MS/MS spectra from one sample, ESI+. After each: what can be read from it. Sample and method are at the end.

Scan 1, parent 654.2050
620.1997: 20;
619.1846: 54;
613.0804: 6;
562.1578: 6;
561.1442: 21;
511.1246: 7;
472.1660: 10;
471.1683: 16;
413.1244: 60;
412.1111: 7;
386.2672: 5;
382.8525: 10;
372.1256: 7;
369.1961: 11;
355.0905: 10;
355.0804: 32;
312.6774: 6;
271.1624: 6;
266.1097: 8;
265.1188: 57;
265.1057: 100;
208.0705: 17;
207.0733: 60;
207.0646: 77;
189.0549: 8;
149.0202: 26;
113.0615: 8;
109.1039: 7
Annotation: Ion formula probably C29H36NO16+. Another ion of the same compound would help confirm this. Eluted at 506 s.
Annotated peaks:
189.0549: C11H9O3+
207.0646: C11H11O4+
265.1057: C14H17O5+
355.0804: C19H15O7+
412.1111: C14H22NO13+
413.1244: C22H21O8+
472.1660: C17H30NO14+
561.1442: C23H29O16+ (loss of C6H7N)
562.1578: C26H28NO13+ (loss of C3H8O3)

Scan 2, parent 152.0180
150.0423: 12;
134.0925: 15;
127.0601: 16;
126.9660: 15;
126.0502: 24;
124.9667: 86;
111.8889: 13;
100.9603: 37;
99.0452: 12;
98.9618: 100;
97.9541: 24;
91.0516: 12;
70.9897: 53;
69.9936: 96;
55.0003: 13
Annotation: Likely inorganic or metal-containing ion. Eluted at 532 s.

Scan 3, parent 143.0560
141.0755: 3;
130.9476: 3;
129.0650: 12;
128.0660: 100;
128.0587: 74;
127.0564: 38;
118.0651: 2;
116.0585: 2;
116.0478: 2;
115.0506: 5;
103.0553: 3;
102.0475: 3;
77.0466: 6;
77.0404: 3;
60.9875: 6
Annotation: Ion formula probably C4H7N4O2+. This scan alone may not settle the call. Much of the strong signal is not assigned to this ion. Eluted at 539 s.

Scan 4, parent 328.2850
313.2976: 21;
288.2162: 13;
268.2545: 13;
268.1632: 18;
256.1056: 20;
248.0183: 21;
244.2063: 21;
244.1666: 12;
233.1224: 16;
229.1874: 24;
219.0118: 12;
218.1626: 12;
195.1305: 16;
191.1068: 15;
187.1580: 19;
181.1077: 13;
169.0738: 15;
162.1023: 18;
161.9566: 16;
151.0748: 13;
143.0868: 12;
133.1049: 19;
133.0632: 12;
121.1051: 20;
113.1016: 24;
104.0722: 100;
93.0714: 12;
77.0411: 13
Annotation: Ion formula probably C19H38NO3+. This scan alone may not settle the call. Eluted at 561 s.

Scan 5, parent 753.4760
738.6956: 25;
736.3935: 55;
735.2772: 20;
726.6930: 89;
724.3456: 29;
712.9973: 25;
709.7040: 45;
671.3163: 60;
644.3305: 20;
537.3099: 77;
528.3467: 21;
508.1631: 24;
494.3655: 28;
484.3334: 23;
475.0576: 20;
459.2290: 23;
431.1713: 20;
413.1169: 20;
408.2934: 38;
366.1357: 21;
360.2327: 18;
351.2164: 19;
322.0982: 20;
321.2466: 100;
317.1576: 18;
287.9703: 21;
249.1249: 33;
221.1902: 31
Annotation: Ion formula probably C36H74KO13+. Another ion of the same compound would help confirm this. Eluted at 567 s.

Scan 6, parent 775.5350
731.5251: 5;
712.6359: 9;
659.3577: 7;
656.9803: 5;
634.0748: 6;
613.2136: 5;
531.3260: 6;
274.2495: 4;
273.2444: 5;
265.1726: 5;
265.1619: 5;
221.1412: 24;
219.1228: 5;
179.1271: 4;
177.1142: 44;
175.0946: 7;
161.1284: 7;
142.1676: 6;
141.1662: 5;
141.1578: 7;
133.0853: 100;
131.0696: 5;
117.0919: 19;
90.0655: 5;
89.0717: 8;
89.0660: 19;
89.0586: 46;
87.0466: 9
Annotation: Ion formula probably C38H79O15+. Another ion of the same compound would help confirm this. Eluted at 579 s.
Annotated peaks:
89.0586: C4H9O2+
117.0919: C6H13O2+
131.0696: C6H11O3+
133.0853: C6H13O3+
179.1271: C8H19O4+
219.1228: C10H19O5+
273.2444: C16H33O3+

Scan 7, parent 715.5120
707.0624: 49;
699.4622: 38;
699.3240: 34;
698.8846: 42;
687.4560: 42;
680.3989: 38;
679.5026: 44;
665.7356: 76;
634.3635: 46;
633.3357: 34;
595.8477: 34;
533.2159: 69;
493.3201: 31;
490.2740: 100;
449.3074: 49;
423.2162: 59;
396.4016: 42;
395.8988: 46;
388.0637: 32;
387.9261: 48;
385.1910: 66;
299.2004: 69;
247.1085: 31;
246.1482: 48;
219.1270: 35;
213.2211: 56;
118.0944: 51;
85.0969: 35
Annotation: Ion formula probably C39H73NO8P+. What was isolated is the M+1 isotope of that ion. Eluted at 638 s.

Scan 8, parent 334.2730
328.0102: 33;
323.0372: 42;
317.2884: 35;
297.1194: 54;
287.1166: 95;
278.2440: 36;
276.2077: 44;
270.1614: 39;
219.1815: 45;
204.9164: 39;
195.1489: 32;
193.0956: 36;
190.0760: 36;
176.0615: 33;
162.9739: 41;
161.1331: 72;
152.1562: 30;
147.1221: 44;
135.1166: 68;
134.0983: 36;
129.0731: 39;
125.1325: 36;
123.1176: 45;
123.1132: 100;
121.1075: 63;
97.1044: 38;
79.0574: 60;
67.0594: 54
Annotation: Ion formula probably C21H36NO2+. Eluted at 710 s.

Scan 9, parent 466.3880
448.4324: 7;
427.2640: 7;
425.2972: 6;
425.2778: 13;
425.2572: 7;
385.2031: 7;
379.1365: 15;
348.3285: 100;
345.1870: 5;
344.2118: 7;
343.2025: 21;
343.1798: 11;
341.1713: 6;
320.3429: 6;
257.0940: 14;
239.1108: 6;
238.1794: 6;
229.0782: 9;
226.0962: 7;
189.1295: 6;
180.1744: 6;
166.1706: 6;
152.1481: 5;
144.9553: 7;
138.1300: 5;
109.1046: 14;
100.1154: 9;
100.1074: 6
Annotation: Ion formula probably C28H52NO4+. Eluted at 746 s.
Annotated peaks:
180.1744: C12H22N+
238.1794: C14H24NO2+
348.3285: C23H42NO+

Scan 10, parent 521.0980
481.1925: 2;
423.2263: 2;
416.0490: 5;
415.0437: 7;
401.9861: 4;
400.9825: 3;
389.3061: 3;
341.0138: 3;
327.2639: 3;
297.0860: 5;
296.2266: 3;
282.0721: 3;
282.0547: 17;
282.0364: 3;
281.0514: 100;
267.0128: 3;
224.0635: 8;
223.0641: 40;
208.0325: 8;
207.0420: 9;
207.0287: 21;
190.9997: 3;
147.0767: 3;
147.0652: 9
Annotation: Likely siloxane background ion. Eluted at 785 s.

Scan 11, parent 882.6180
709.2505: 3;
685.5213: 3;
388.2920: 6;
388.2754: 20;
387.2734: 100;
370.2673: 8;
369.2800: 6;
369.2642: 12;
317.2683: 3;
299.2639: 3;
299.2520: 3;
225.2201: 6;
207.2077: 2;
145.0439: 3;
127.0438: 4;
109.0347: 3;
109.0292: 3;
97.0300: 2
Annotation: Ion C45H88NO15+, likely [M+NH4]+ of C45H84O15; structure open. Eluted at 793 s.
Annotated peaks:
225.2201: C15H29O+
369.2642: C21H37O5+
369.2800: C25H37O2+
387.2734: C21H39O6+

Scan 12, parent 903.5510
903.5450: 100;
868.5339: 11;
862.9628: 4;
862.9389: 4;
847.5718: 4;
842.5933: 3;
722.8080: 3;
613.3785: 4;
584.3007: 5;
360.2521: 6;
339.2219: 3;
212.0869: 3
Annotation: Ion formula probably C45H84KO15+. Another ion of the same compound would help confirm this. Eluted at 794 s.
Annotated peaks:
613.3785: C29H57O13+
847.5718: C45H83O14+ (loss of HKO)
903.5450: precursor

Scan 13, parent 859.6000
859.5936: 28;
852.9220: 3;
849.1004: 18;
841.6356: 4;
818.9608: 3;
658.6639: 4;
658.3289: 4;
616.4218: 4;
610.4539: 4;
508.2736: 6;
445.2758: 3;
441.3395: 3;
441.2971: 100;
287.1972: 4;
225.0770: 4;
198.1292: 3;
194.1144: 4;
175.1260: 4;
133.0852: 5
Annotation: Ion formula probably C52H84NaO8+. This scan alone may not settle the call. Eluted at 804 s.
Annotated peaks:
225.0770: C11H13O5+
287.1972: C17H28NaO2+

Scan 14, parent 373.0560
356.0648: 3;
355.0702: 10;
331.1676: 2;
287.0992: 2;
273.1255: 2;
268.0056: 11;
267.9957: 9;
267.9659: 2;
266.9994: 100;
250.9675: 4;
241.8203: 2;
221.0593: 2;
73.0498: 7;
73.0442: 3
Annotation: Likely siloxane background ion. Eluted at 949 s.

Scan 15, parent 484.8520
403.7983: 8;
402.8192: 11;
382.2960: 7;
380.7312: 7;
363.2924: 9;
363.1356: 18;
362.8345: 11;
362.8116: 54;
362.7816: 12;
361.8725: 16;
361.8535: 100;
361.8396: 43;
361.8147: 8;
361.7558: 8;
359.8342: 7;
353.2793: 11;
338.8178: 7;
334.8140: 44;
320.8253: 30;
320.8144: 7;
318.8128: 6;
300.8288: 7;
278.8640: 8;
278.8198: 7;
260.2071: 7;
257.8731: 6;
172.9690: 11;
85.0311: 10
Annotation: Likely inorganic or metal-containing ion. Eluted at 996 s.

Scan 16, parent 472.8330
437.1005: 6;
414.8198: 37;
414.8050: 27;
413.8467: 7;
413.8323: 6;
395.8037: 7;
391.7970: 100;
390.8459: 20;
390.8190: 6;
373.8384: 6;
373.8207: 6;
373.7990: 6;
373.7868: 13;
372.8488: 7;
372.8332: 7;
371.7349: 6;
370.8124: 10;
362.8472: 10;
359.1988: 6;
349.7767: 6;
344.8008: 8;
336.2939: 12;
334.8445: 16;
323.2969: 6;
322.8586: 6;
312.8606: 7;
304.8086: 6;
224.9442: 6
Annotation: Likely inorganic or metal-containing ion. Eluted at 998 s.

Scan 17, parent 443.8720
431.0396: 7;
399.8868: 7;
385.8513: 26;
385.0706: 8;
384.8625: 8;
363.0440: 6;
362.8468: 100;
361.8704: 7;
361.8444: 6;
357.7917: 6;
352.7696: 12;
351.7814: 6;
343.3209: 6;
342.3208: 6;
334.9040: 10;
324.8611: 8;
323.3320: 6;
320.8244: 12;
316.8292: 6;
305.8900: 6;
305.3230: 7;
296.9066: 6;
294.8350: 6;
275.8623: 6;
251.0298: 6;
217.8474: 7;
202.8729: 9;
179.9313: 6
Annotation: Likely inorganic or metal-containing ion. Eluted at 999 s.

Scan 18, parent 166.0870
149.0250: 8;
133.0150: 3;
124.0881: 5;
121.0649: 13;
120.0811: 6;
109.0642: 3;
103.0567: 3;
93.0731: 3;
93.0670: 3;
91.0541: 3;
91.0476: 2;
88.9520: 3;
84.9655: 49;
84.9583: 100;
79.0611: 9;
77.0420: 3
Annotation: Ion formula C9H12NO2+; adduct and structure open. Much of the strong signal is not assigned to this ion. Eluted at 1164 s.

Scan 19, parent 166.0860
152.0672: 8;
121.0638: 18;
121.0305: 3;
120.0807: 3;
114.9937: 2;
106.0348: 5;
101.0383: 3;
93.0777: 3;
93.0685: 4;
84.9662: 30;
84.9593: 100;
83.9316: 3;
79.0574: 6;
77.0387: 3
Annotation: Ion formula probably C9H12NO2+. Much of the strong signal is not assigned to this ion. Eluted at 1200 s.

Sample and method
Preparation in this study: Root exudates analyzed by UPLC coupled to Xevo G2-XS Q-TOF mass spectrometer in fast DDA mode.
Sample metadata: run type: pooled QC
Data set: CoverCrop RootExudates LCMS/MS DDA
